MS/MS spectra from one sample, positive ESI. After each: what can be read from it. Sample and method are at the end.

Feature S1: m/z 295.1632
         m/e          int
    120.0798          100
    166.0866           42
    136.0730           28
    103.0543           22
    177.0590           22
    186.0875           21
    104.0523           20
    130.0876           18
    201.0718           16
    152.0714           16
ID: Best ion formula, uncertain: C15H23N2O4+. A better scan would help confirm this. RT = 1.0 min

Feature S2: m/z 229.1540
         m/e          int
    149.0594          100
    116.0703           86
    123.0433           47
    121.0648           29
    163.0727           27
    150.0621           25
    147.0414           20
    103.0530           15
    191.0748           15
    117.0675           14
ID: Best ion formula, uncertain: C11H21N2O3+. A better scan would help confirm this. Some main peaks are unassigned, so the spectrum may be mixed. RT = 1.2 min

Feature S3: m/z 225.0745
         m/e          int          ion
    123.0437          100    C7H7O2+
    149.0586           90 C9H9O2+ (loss of C2H4O3)
    161.0600           52
    147.0429           20 C9H7O2+ (loss of C2H6O3)
    179.0692           17 C10H11O3+ (loss of CH2O2)
    115.0544           14      C9H7+
    148.0470           14
    143.0478           13 C10H7O+ (loss of CH6O4)
    162.0638           13
    105.0690           12      C8H9+
ID: Likely formula C11H12O5 ([M+H]+, ion C11H13O5+). RT = 1.6 min

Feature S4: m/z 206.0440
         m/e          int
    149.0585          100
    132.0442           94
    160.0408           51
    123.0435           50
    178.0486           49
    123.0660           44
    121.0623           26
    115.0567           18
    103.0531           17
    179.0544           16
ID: Likely formula C10H7NO4 ([M+H]+, ion C10H8NO4+). RT = 1.4 min

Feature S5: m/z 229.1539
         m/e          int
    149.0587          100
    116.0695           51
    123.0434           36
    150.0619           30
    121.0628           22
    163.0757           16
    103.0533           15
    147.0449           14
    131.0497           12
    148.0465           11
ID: Best ion formula, uncertain: C11H21N2O3+. A better scan would help confirm this. Some main peaks are unassigned, so the spectrum may be mixed. RT = 1.3 min

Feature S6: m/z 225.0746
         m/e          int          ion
    149.0585          100 C9H9O2+ (loss of C2H4O3)
    123.0428           92    C7H7O2+
    161.0599           65 C10H9O2+ (loss of CH2O2 + H2O)
    179.0691           35 C10H11O3+ (loss of CH2O2)
    147.0439           26 C9H7O2+ (loss of C2H6O3)
    133.0658           23
    163.0720           22
    151.0747           17 C9H11O2+ (loss of C2H2O3)
    105.0696           17      C8H9+
    115.0529           16      C9H7+
ID: Likely formula C11H12O5 ([M+H]+, ion C11H13O5+). RT = 1.6 min

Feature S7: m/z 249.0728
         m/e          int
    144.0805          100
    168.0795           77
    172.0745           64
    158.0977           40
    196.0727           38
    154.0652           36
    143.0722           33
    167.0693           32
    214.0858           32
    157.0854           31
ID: Ion formula C11H14NaO5+; adduct and structure open. This ion alone may not settle the call. Some main peaks are unassigned, so the spectrum may be mixed. RT = 1.4 min

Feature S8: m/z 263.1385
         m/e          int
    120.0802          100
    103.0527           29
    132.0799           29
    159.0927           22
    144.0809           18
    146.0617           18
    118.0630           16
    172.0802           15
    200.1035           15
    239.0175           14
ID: Likely formula C14H18N2O3 ([M+H]+, ion C14H19N2O3+). RT = 1.5 min

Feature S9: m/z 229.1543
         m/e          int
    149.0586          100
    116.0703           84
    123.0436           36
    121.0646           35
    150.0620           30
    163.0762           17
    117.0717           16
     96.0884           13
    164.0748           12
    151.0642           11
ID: Best ion formula, uncertain: C11H21N2O3+. RT = 1.1 min

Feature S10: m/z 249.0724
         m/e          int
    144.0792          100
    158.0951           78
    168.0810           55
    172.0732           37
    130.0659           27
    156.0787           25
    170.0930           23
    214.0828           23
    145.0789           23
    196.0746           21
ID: Not annotated. RT = 1.2 min

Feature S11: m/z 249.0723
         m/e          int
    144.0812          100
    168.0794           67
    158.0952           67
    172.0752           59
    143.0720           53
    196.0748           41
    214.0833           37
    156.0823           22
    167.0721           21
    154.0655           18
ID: Not annotated. RT = 1.4 min

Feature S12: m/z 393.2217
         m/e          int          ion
    197.0664          100 C9H11NO4+•
    309.1814           88
    230.1379           83 C11H20NO4+
    188.0694           68 C11H10NO2+
    120.0801           60    C8H10N+
    216.1233           56
    198.1123           44 C10H16NO3+
    165.1040           42
    189.0726           38
    357.2018           31 C17H29N2O6+ (loss of 2 H2O)
ID: Likely formula C17H32N2O8 ([M+H]+, ion C17H33N2O8+). Class: Carboxylic acids and derivatives. A better scan would help confirm this. RT = 1.0 min

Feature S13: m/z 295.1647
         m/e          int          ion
    136.0744          100   C8H10NO+
    119.0482           34     C8H7O+
    120.0784           15
    137.0794           13
    149.0602           13
    123.0435            9    C7H7O2+
    135.0852            9
     91.0527            9
    187.0898            8
    121.0851            8   C5H13O3+
ID: [M+H]+ of C15H22N2O4; a weak lead is H-Tyr-Leu-OH, CC(C)CC(NC(=O)C(N)Cc1ccc(O)cc1)C(=O)O or something close to it. Class: Carboxylic acids and derivatives. RT = 1.5 min

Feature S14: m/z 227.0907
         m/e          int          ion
    149.0589          100 C9H9O2+ (loss of C2H6O3)
    123.0436           72    C7H7O2+
    150.0621           25
    161.0591           24 C10H9O2+ (loss of CH6O3)
    147.0437           22 C9H7O2+ (loss of C2H8O3)
    163.0741           21 C10H11O2+ (loss of CH2O2 + H2O)
    121.0641           19     C8H9O+
    107.0475           16
    103.0544           16      C8H7+
    151.0755           10 C9H11O2+ (loss of C2H4O3)
ID: Likely formula C11H14O5 ([M+H]+, ion C11H15O5+). RT = 1.6 min

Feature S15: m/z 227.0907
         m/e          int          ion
    149.0591          100 C9H9O2+ (loss of C2H6O3)
    123.0432           44    C7H7O2+
    121.0637           28     C8H9O+
    163.0744           23 C10H11O2+ (loss of CH2O2 + H2O)
    150.0626           15
    147.0437           12 C9H7O2+ (loss of C2H8O3)
    103.0551           11
    107.0497            9
    131.0471            8
    116.0688            8
ID: Likely formula C11H14O5 ([M+H]+, ion C11H15O5+). RT = 1.4 min

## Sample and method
Organisms in the study include: Homo sapiens, Rattus norvegicus
Instrument: maXis
Preparation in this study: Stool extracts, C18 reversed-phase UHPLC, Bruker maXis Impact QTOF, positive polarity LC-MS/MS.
Material: stool
Method: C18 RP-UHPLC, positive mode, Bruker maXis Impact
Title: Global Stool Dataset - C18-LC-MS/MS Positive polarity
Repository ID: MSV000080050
